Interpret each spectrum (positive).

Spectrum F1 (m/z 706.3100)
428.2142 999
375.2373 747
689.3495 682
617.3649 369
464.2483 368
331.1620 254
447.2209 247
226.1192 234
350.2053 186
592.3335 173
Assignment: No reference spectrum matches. No formula scored well. Eluted at 2.3 min.

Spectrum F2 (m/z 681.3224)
681.3228 999 C32H46N6NaO9+ precursor
552.2794 237 C27H39N5NaO6+
409.2214 154
455.2268 105
308.1578 39
663.3115 20 C32H44N6NaO8+ loss of H2O
635.3179 20 C31H44N6NaO7+ loss of CH2O2
437.2158 18
511.2170 16
382.1755 16
Assignment: [M+Na]+ of C32H46N6O9; a weak lead is CC(NC(=O)C(N)C(C)C)C(=O)N1CCCC1C(=O)NC(Cc1ccccc1)C(=O)N1CCCC1C(=O)NC(CCC(=O)O)C(=O)O or something close to it. (p = 0.51). Eluted at 2.3 min.
Candidates for C32H46N6O9 [M+Na]+, with the chance of each: CC(NC(=O)C(N)C(C)C)C(=O)N1CCCC1C(=O)NC(Cc1ccccc1)C(=O)N1CCCC1C(=O)NC(CCC(=O)O)C(=O)O (0.35); not listed (0.65)

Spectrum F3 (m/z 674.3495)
120.0809 999 C8H10N+
217.1340 929 C13H17N2O+
674.3545 843 C32H48N7O9+ precursor
226.1190 622 C10H16N3O3+
527.2825 605 C23H39N6O8+
245.1284 499 C14H17N2O2+
430.2309 413 C18H32N5O7+
244.1295 250 C10H18N3O4+
115.0867 205 C5H11N2O+
98.0602 165 C5H8NO+
Assignment: [M+H]+ of C32H47N7O9; probably CC(C)C(NC(=O)C(CO)NC(=O)C(CCC(N)=O)NC(=O)C1CCCN1C(=O)C1CCCN1C(=O)C(N)Cc1ccccc1)C(=O)O or a near isomer. Likely class: Polypeptides. (p = 0.75). Eluted at 2.3 min.
Candidates for C32H47N7O9 [M+H]+, with the chance of each: CC(C)C(NC(=O)C(CO)NC(=O)C(CCC(N)=O)NC(=O)C1CCCN1C(=O)C1CCCN1C(=O)C(N)Cc1ccccc1)C(=O)O (0.75); not listed (0.25)

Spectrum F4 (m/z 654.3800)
427.2556 999 C20H35N4O6+
86.0966 223 C5H12N+
183.1493 210 C10H19N2O+
211.1443 171 C11H19N2O2+
200.1394 121 C9H18N3O2+
330.2023 103 C15H28N3O5+
308.1961 91
126.0551 78 C6H8NO2+
244.1292 65 C10H18N3O4+
195.1125 59 C10H15N2O2+
Assignment: [M+H]+ of C30H51N7O9; a weak lead is CCC(C)C(NC(=O)C(N)CC(N)=O)C(=O)N1CCCC1C(=O)N1CCCC1C(=O)NC(CC(C)C)C(=O)NC(C(=O)O)C(C)O or something close to it. Likely class: Polypeptides. (p = 0.52). Eluted at 2.3 min.
Candidates for C30H51N7O9 [M+H]+, with the chance of each: CCC(C)C(NC(=O)C(N)CC(N)=O)C(=O)N1CCCC1C(=O)N1CCCC1C(=O)NC(CC(C)C)C(=O)NC(C(=O)O)C(C)O (0.37); CC(C)CC(NC(=O)C1CCCN1C(=O)C1CCCN1C(=O)C(CC(C)C)NC(=O)C(N)CC(N)=O)C(=O)NC(C(=O)O)C(C)O (0.06); not listed (0.57)

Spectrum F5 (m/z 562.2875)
229.1550 999 C11H21N2O3+
104.0529 224 C4H10NS+
185.0922 143 C8H13N2O3+
239.1140 90
360.1953 77 C16H30N3O4S+
352.1988 61
203.1028 46 C8H15N2O4+
110.0713 43 C5H8N3+
316.1325 43 C13H22N3O4S+
86.0965 40 C5H12N+
Assignment: Best ion formula, uncertain: C24H44N5O8S+. (p = 0.53). Eluted at 2.3 min.

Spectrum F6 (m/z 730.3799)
245.1121 999 C8H15N5O4+•
316.1495 333
217.1339 331 C13H17N2O+
227.1028 174 C10H15N2O4+
489.2341 172 C24H33N4O7+
560.2712 151 C27H38N5O8+
199.1077 121 C9H15N2O3+
171.1129 120 C8H15N2O2+
120.0808 117 C8H10N+
169.0975 106 C8H13N2O2+
Assignment: C35H52N7O10+; most likely C35H51N7O10 as [M+H]+. No structure assigned. (p = 0.75). Eluted at 2.4 min.

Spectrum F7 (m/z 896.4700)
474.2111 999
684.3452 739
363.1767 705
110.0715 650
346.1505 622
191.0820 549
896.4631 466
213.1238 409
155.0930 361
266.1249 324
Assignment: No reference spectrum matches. No formula scored well. Small ions: 155.0930 C6H11N4O+, 110.0715 C5H8N3+. Often a marker: 110.0715 (histidine immonium); isomers are possible. Eluted at 2.4 min.

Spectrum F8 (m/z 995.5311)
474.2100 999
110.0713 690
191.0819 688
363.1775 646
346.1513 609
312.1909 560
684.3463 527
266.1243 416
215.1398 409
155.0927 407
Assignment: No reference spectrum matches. No formula scored well. Small ions: 155.0927 C6H11N4O+, 110.0713 C5H8N3+. Often a marker: 110.0713 (histidine immonium); isomers are possible. Eluted at 2.4 min.

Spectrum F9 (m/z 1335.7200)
229.1549 999 C11H21N2O3+
440.2518 686
212.1032 615 C9H14N3O3+
167.0816 102 C8H11N2O2+
184.1088 89 C8H14N3O2+
668.3602 68
195.0764 67 C9H11N2O3+
201.1229 52 C9H17N2O3+
326.1712 45
309.1458 23
Assignment: Best ion formula, uncertain: C60H99N14O20+. (p = 0.65). Eluted at 2.4 min.

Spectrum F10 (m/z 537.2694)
212.1032 999 C9H14N3O3+
213.0874 702 C9H13N2O4+
167.0817 344 C8H11N2O2+
424.1811 265 C18H26N5O7+
86.0966 221 C5H12N+
195.0764 206 C9H11N2O3+
184.1083 197 C8H14N3O2+
326.1715 183 C15H24N3O5+
185.0924 164 C8H13N2O3+
520.2408 149 C24H34N5O8+ loss of NH3
Assignment: C24H37N6O8+; most likely C24H36N6O8 as [M+H]+. No structure assigned. A better scan would help confirm this. (p = 0.83). Eluted at 2.4 min.

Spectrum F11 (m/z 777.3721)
428.2144 999
777.3774 708 C33H54N8NaO12+ precursor
120.0807 304 C8H10N+
331.1610 291
226.1187 249 C10H16N3O3+
575.3159 201
462.2327 158
323.1712 118
175.0896 109
216.0977 99
Assignment: Best ion formula, uncertain: C33H54N8NaO12+. A better scan would help confirm this. (p = 0.71). Eluted at 2.4 min.

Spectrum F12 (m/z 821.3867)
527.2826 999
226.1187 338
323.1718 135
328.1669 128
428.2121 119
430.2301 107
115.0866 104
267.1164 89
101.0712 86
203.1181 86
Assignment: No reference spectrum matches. No formula scored well. Small ions: 115.0866 C5H11N2O+, 101.0712 C4H9N2O+. Eluted at 2.5 min.

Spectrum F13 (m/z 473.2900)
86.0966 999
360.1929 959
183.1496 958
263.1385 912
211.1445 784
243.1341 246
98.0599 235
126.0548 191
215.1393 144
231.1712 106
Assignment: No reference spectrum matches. No formula scored well. Small ions: 86.0966 C5H12N+. Often a marker: 86.0966 (leucine or isoleucine immonium); isomers are possible. Eluted at 2.5 min.

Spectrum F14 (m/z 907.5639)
226.1189 999 C10H16N3O3+
339.2033 340
468.2455 303
907.5643 262 C43H75N10O11+ precursor
115.0867 254 C5H11N2O+
84.0810 222 C5H10N+
129.1024 176 C6H13N2O+
198.1239 155 C9H16N3O2+
680.3958 144
243.1326 139
Assignment: C43H75N10O11+; most likely C43H74N10O11 as [M+H]+. No structure assigned. Likely class: Carboxylic acids and derivatives. (p = 0.79). Eluted at 2.5 min.

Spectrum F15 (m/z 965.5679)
183.1492 999 C10H19N2O+
86.0966 893 C5H12N+
965.5704 832 C45H77N10O13+ precursor
211.1440 766 C11H19N2O2+
215.1396 638 C10H19N2O3+
308.1963 601 C16H26N3O3+
98.0601 506 C5H8NO+
751.4388 496
126.0552 400 C6H8NO2+
527.2841 271
Assignment: Best ion formula, uncertain: C45H77N10O13+. (p = 0.51). Eluted at 2.5 min.

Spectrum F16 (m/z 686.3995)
686.3993 999 C33H52N9O7+ precursor
169.1086 273 C7H13N4O+
229.1549 190 C11H21N2O3+
112.0870 161 C5H10N3+
197.1035 152 C8H13N4O2+
573.3152 100 C27H41N8O6+
669.3732 81 C33H49N8O7+ loss of NH3
155.0816 74 C7H11N2O2+
157.1086 67 C6H13N4O+
217.1339 58 C13H17N2O+
Assignment: [M+H]+ of C33H51N9O7; a weak lead is CCC(C)C(NC(=O)C1CCCN1C(=O)C(Cc1ccccc1)NC(=O)C1CCCN1C(=O)CNC(=O)C(N)CCCNC(=N)N)C(=O)O or something close to it. (p = 0.69). Eluted at 2.5 min.
Candidates for C33H51N9O7 [M+H]+, with the chance of each: CCC(C)C(NC(=O)C1CCCN1C(=O)C(Cc1ccccc1)NC(=O)C1CCCN1C(=O)CNC(=O)C(N)CCCNC(=N)N)C(=O)O (0.69); not listed (0.31)

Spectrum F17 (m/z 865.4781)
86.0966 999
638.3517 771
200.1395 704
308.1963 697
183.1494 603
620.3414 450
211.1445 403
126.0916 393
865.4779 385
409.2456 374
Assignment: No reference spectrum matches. No formula scored well. Small ions: 126.0916 C7H12NO+, 86.0966 C5H12N+. Often a marker: 86.0966 (leucine or isoleucine immonium); isomers are possible. Eluted at 2.6 min.

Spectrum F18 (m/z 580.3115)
580.3112 999 C29H43N5NaO6+ precursor
433.2425 490 C20H34N4NaO5+
336.1893 214
138.0526 71 C5H9NNaO2+
239.1367 69 C10H20N2NaO3+
235.1055 44 C10H16N2NaO3+
382.1739 28
387.2367 21 C19H32N4NaO3+
432.2578 15
188.0683 12
Assignment: [M+Na]+ of C29H43N5O6; probably CC(C)C(N)C(=O)NC(C(=O)N1CCCC1C(=O)N1CCCC1C(=O)NC(Cc1ccccc1)C(=O)O)C(C)C or a near isomer. Likely class: Polypeptides. (p = 0.78). Eluted at 2.6 min.
Candidates for C29H43N5O6 [M+Na]+, with the chance of each: CC(C)C(N)C(=O)NC(C(=O)N1CCCC1C(=O)N1CCCC1C(=O)NC(Cc1ccccc1)C(=O)O)C(C)C (0.78); not listed (0.22)

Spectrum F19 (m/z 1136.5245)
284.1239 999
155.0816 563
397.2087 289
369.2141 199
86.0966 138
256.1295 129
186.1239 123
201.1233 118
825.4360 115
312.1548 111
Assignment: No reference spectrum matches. No formula scored well. Small ions: 155.0816 C7H11N2O2+, 86.0966 C5H12N+. Eluted at 2.6 min.

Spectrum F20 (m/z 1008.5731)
226.1190 999 C10H16N3O3+
339.2031 351
101.0711 340 C4H9N2O+
680.3994 308
468.2457 292
779.4678 290
230.1138 250 C9H16N3O4+
197.1287 230 C10H17N2O2+
115.0867 215 C5H11N2O+
567.3145 169
Assignment: [M+H]+ of C46H77N11O14; a weak lead is CCC(C)C(NC(=O)C(CCC(=O)O)NC(=O)C(CC(C)C)NC(=O)C(CCC(N)=O)NC(=O)C1CCCN1C(=O)C(N)C(C)C)C(=O)NC(C(=O)N1CCCC1C(=O)NC(CC(N)=O)C(=O)O)C(C)C or something close to it. (p = 0.52). Eluted at 2.6 min.
Candidates for C46H77N11O14 [M+H]+, with the chance of each: CCC(C)C(NC(=O)C(CCC(=O)O)NC(=O)C(CC(C)C)NC(=O)C(CCC(N)=O)NC(=O)C1CCCN1C(=O)C(N)C(C)C)C(=O)NC(C(=O)N1CCCC1C(=O)NC(CC(N)=O)C(=O)O)C(C)C (0.24); not listed (0.76)

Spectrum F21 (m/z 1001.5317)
136.0758 999 C8H10NO+
169.1337 806 C9H17N2O+
197.1285 646 C10H17N2O2+
215.1392 575 C10H19N2O3+
292.1286 453 C14H18N3O4+
181.0972 382 C9H13N2O2+
581.3661 228
155.0816 217 C7H11N2O2+
86.0965 192 C5H12N+
730.3770 164
Assignment: [M+H]+ of C47H72N10O14; probably CC(C)CC(NC(=O)C(NC(=O)C1CCCN1C(=O)C(CCC(=O)O)NC(=O)C(CCC(N)=O)NC(=O)C(N)Cc1ccc(O)cc1)C(C)C)C(=O)NCC(=O)N1CCCC1C(=O)NC(C(=O)O)C(C)C or a near isomer. Likely class: Carboxylic acids and derivatives. (p = 0.70). Eluted at 2.7 min.
Candidates for C47H72N10O14 [M+H]+, with the chance of each: CC(C)CC(NC(=O)C(NC(=O)C1CCCN1C(=O)C(CCC(=O)O)NC(=O)C(CCC(N)=O)NC(=O)C(N)Cc1ccc(O)cc1)C(C)C)C(=O)NCC(=O)N1CCCC1C(=O)NC(C(=O)O)C(C)C (0.70); not listed (0.30)

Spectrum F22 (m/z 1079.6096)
86.0966 999 C5H12N+
852.4815 969
200.1396 910 C9H18N3O2+
308.1964 791 C16H26N3O3+
215.1393 723 C10H19N2O3+
183.1494 485 C10H19N2O+
211.1445 453 C11H19N2O2+
126.0551 376 C6H8NO2+
391.2339 357
195.1128 316 C10H15N2O2+
Assignment: [M+H]+ of C49H82N12O15; a weak lead is CCC(C)C(NC(=O)C(N)CC(N)=O)C(=O)N1CCCC1C(=O)N1CCCC1C(=O)NC(CC(C)C)C(=O)NC(C(=O)NC(CCC(N)=O)C(=O)NC(C(=O)N1CCCC1C(=O)NC(C(=O)O)C(C)C)C(C)O)C(C)O or something close to it. (p = 0.51). Eluted at 2.7 min.
Candidates for C49H82N12O15 [M+H]+, with the chance of each: CCC(C)C(NC(=O)C(N)CC(N)=O)C(=O)N1CCCC1C(=O)N1CCCC1C(=O)NC(CC(C)C)C(=O)NC(C(=O)NC(CCC(N)=O)C(=O)NC(C(=O)N1CCCC1C(=O)NC(C(=O)O)C(C)C)C(C)O)C(C)O (0.29); not listed (0.71)

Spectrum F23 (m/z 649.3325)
649.3331 999 C32H46N6NaO7+ precursor
536.2484 462
439.1956 143
292.1265 78
393.1906 30
405.2110 29
195.0742 28 C7H12N2NaO3+
535.2649 15
Assignment: [M+Na]+ of C32H46N6O7; probably Isoleucine, L-prolyl-phenylalanyl-prolylglycyl-prolyl-, CCC(C)C(NC(=O)C1CCCN1C(=O)CNC(=O)C1CCCN1C(=O)C(Cc1ccccc1)NC(=O)C1CCCN1)C(=O)O or a near isomer. (p = 0.70). Eluted at 2.7 min.
Candidates for C32H46N6O7 [M+Na]+, with the chance of each: Isoleucine, L-prolyl-phenylalanyl-prolylglycyl-prolyl-, CCC(C)C(NC(=O)C1CCCN1C(=O)CNC(=O)C1CCCN1C(=O)C(Cc1ccccc1)NC(=O)C1CCCN1)C(=O)O (0.70); CC(C)CC(NC(=O)C1CCCN1C(=O)CNC(=O)C1CCCN1C(=O)C(Cc1ccccc1)NC(=O)C1CCCN1)C(=O)O (in silico) (0.03); not listed (0.27)

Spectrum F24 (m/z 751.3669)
263.1390 999 C14H19N2O3+
169.1337 910 C9H17N2O+
489.2347 874 C24H33N4O7+
136.0758 766 C8H10NO+
197.1286 635 C10H17N2O2+
233.1287 634 C13H17N2O2+
261.1234 591 C14H17N2O3+
751.3669 567 C38H51N6O10+ precursor
326.1710 551 C15H24N3O5+
166.0865 528 C9H12NO2+
Assignment: [M+H]+ of C38H50N6O10; probably CC(C)C(NC(=O)C1CCCN1C(=O)C(N)Cc1ccc(O)cc1)C(=O)NC(CCC(=O)O)C(=O)N1CCCC1C(=O)NC(Cc1ccccc1)C(=O)O or a near isomer. Likely class: Carboxylic acids and derivatives. (p = 0.79). Eluted at 2.7 min.
Candidates for C38H50N6O10 [M+H]+, with the chance of each: CC(C)C(NC(=O)C1CCCN1C(=O)C(N)Cc1ccc(O)cc1)C(=O)NC(CCC(=O)O)C(=O)N1CCCC1C(=O)NC(Cc1ccccc1)C(=O)O (0.79); not listed (0.21)

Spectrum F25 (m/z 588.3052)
344.1822 999 C15H26N3O6+
227.1030 673 C10H15N2O4+
229.1548 525 C11H21N2O3+
199.1079 471 C9H15N2O3+
217.1340 287 C13H17N2O+
229.1193 285 C10H17N2O4+
245.1313 117
104.0530 107
183.1132 89 C9H15N2O2+
588.3055 72 C29H42N5O8+ precursor
Assignment: C29H42N5O8+; most likely C29H41N5O8 as [M+H]+. No structure assigned. (p = 0.78). Eluted at 2.7 min.
Candidates for C29H41N5O8 [M+H]+, with the chance of each: CC(C)C(NC(=O)C(CCC(=O)O)NC(=O)C1CCCN1C(=O)C(Cc1ccccc1)NC(=O)C1CCCN1)C(=O)O (in silico) (0.22); not listed (0.78)

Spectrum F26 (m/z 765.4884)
244.1293 999 C10H18N3O4+
147.0765 222 C5H11N2O3+
213.1600 161 C11H21N2O2+
440.2511 159 C20H34N5O6+
169.1337 153 C9H17N2O+
185.1649 144 C10H21N2O+
86.0966 131 C5H12N+
211.1443 107 C11H19N2O2+
310.2120 107 C16H28N3O3+
522.3652 64
Assignment: C37H65N8O9+; most likely C37H64N8O9 as [M+H]+. No structure assigned. (p = 0.76). Eluted at 2.7 min.

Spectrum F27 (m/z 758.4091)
344.1821 999
227.1029 631 C10H15N2O4+
217.1339 406 C13H17N2O+
199.1078 404 C9H15N2O3+
588.3035 275 C29H42N5O8+
229.1185 209 C10H17N2O4+
245.1304 162
268.1654 71 C13H22N3O3+
120.0807 61 C8H10N+
247.1288 54 C10H19N2O5+
Assignment: C37H56N7O10+; most likely C37H55N7O10 as [M+H]+. No structure assigned. Likely class: Carboxylic acids and derivatives. (p = 0.85). Eluted at 2.7 min.
Candidates for C37H55N7O10 [M+H]+, with the chance of each: CC(NC(=O)C(N)C(C)C)C(=O)N1CCCC1C(=O)NC(Cc1ccccc1)C(=O)N1CCCC1C(=O)NC(CCC(=O)O)C(=O)NC(C(=O)O)C(C)C (in silico) (0.22); not listed (0.78)

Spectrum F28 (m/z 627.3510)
229.1549 999 C11H21N2O3+
383.2294 832 C18H31N4O5+
155.0817 348 C7H11N2O2+
286.1759 261 C13H24N3O4+
217.1341 235 C13H17N2O+
127.0867 164 C6H11N2O+
627.3509 136 C32H47N6O7+ precursor
245.1286 130 C14H17N2O2+
183.1494 77 C10H19N2O+
337.2231 54
Assignment: [M+H]+ of C32H46N6O7; probably Isoleucine, L-prolyl-phenylalanyl-prolylglycyl-prolyl-, CCC(C)C(NC(=O)C1CCCN1C(=O)CNC(=O)C1CCCN1C(=O)C(Cc1ccccc1)NC(=O)C1CCCN1)C(=O)O or a near isomer. (p = 0.72). Eluted at 2.7 min.
Candidates for C32H46N6O7 [M+H]+, with the chance of each: Isoleucine, L-prolyl-phenylalanyl-prolylglycyl-prolyl-, CCC(C)C(NC(=O)C1CCCN1C(=O)CNC(=O)C1CCCN1C(=O)C(Cc1ccccc1)NC(=O)C1CCCN1)C(=O)O (0.72); CC(C)CC(NC(=O)C1CCCN1C(=O)CNC(=O)C1CCCN1C(=O)C(Cc1ccccc1)NC(=O)C1CCCN1)C(=O)O (in silico) (0.03); not listed (0.25)

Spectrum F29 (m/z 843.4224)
843.4235 999 C38H60N8NaO12+ precursor
504.2798 220
603.3486 162
744.3547 142
407.2270 102
647.3010 36
304.2001 25 C15H27N3NaO2+
308.1570 25
361.2214 16
544.2736 14
Assignment: Best ion formula, uncertain: C38H60N8NaO12+. (p = 0.58). Eluted at 2.8 min.
Candidates for C38H60N8O12 [M+Na]+, with the chance of each: CC(C)CC(NC(=O)C(NC(=O)C1CCCN1C(=O)C(CCC(=O)O)NC(=O)C1CCC(=O)N1)C(C)C)C(=O)NCC(=O)N1CCCC1C(=O)NC(C(=O)O)C(C)C (in silico) (0.10); not listed (0.90)

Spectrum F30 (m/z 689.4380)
229.1549 999 C11H21N2O3+
251.1503 462
110.0714 420 C5H8N3+
223.1557 408 C11H19N4O+
689.4355 177 C34H57N8O7+ precursor
439.2917 150
183.1494 136 C10H19N2O+
178.1340 136 C10H16N3+
211.1443 102 C11H19N2O2+
461.2873 90 C23H37N6O4+
Assignment: [M+H]+ of C34H56N8O7; a weak lead is CC(C)CC(NC(=O)C1CCCN1C(=O)C(CC(C)C)NC(=O)C1CCCN1C(=O)C(CC(C)C)NC(=O)C(N)Cc1cnc[nH]1)C(=O)O or something close to it. (p = 0.51). Eluted at 2.8 min.
Candidates for C34H56N8O7 [M+H]+, with the chance of each: CC(C)CC(NC(=O)C1CCCN1C(=O)C(CC(C)C)NC(=O)C1CCCN1C(=O)C(CC(C)C)NC(=O)C(N)Cc1cnc[nH]1)C(=O)O (0.31); CC(C)CC(N)C(=O)NC(Cc1cnc[nH]1)C(=O)NC(CC(C)C)C(=O)N1CCCC1C(=O)NC(CC(C)C)C(=O)N1CCCC1C(=O)O (0.04); not listed (0.65)

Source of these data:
Organism: Bacillus subtilis
Mass spectrometer: Q Exactive
Medium: LB
Material: whole cells
Study: Bacilus subtilis fungus interaction II
Accession: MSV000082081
